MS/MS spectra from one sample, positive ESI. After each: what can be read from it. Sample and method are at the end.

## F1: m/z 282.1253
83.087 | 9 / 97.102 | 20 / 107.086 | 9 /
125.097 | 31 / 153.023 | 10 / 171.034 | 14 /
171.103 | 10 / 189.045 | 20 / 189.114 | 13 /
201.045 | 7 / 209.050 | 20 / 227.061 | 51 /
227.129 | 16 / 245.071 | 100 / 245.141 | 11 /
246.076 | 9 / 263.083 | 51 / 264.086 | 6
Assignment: Fragments with one fitting formula: 107.086 C8H11+, 97.102 C7H13+, 83.087 C6H11+. Ranked ion formulas (unconfirmed): C16H16N3O2+ (score 0.10, explains 45%). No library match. Elutes at 3.4 min.

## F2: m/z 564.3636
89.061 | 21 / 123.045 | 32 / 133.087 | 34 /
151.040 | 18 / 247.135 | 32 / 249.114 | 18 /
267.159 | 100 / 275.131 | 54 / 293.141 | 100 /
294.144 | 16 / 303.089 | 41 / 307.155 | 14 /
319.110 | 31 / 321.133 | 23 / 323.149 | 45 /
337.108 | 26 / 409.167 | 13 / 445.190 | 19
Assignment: Composition C24H54NO13+; not identified further. Class: Organooxygen compounds. This scan alone may not settle the call. Confidence 0.93. Elutes at 3.3 min.
Peak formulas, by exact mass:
- 89.061 = C4H9O2+
- 123.045 = C7H7O2+
- 133.087 = C6H13O3+
- 151.040 = C8H7O3+
- 267.159 = C15H23O4+
- 303.089 = C9H19O11+
- 307.155 = C17H23O5+

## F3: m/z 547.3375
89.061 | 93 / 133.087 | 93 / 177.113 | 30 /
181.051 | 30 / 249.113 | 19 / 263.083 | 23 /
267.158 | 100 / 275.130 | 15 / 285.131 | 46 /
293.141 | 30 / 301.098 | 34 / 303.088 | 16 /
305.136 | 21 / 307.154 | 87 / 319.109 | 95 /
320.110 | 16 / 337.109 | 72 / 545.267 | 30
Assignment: Likely dodecaethylene glycol, OCCOCCOCCOCCOCCOCCOCCOCCOCCOCCOCCOCCO (C24H50O13, [M+H]+). Confidence 0.77. Elutes at 3.3 min.
Peak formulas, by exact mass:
- 89.061 = C4H9O2+
- 133.087 = C6H13O3+
- 177.113 = C8H17O4+
- 181.051 = C9H9O4+
- 249.113 = C14H17O4+
- 267.158 = C15H23O4+
- 275.130 = C16H19O4+
- 285.131 = C14H21O6+
- 293.141 = C16H21O5+
- 303.088 = C9H19O11+
Possible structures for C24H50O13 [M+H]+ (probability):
- dodecaethylene glycol, OCCOCCOCCOCCOCCOCCOCCOCCOCCOCCOCCOCCO: 0.77
- something else: 0.23

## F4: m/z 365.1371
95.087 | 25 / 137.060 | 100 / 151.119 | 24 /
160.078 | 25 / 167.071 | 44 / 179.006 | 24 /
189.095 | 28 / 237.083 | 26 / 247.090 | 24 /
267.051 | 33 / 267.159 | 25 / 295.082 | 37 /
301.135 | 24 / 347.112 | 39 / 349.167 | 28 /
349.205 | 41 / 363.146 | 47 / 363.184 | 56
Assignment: Precursor loses H3PO4 to 267.159. Fragments with one fitting formula: 95.087 C7H11+. No confident formula. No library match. Elutes at 3.4 min.

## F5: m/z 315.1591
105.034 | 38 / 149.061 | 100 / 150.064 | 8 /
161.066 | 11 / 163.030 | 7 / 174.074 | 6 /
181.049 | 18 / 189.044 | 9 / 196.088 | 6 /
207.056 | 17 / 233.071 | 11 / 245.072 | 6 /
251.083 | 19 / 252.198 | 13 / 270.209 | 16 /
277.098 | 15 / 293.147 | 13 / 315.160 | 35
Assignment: Tentative composition C19H23O4+. Confidence 0.50. Elutes at 3.4 min.
Peak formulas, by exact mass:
- 105.034 = C7H5O+
- 149.061 = C9H9O2+
- 181.049 = C9H9O4+
- 315.160 = precursor

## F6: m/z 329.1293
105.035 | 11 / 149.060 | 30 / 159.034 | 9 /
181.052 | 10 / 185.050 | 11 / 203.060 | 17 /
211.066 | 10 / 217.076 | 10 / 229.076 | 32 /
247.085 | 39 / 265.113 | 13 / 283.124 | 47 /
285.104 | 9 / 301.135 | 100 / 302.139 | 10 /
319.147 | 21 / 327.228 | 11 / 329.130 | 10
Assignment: Precursor loses CO to 301.135, CH2O2 to 283.124, CH2O2 + H2O to 265.113. Ranked ion formulas (unconfirmed): C18H18FN2O3+ (score 0.61, explains 87%); C19H22O3P+ (score 0.13, explains 83%). Top candidate: [M+H]+ of C18H17FN2O3. Under C18H18FN2O3+: main product ions: 301.135 C17H18FN2O2+, 285.104 C16H14FN2O2+, 283.124 C17H16FN2O+, 265.113 C17H14FN2+, 211.066 C13H8FN2+, 203.060 C11H8FN2O+, 185.050 C11H6FN2+, 159.034 C9H4FN2+. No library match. Elutes at 3.3 min.

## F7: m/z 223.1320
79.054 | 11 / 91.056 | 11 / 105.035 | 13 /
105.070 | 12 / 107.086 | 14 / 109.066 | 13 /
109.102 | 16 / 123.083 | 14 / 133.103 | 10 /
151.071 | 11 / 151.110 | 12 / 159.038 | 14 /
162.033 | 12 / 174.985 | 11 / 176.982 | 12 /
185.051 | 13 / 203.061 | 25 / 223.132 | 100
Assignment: Tentative composition C13H19O3+. This scan alone may not settle the call. Elutes at 3.3 min.

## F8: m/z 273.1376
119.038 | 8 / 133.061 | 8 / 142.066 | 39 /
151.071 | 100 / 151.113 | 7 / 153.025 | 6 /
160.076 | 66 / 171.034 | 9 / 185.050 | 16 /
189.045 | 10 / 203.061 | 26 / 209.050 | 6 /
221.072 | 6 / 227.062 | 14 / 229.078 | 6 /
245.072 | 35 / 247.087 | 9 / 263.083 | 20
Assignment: Fragments with one fitting formula: 151.113 C10H15O+. No confident formula. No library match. Elutes at 3.4 min.

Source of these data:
Organism or sample type: Homo sapiens
Instrument: impact
Method: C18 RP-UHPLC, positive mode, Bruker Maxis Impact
Material: Stool
Study: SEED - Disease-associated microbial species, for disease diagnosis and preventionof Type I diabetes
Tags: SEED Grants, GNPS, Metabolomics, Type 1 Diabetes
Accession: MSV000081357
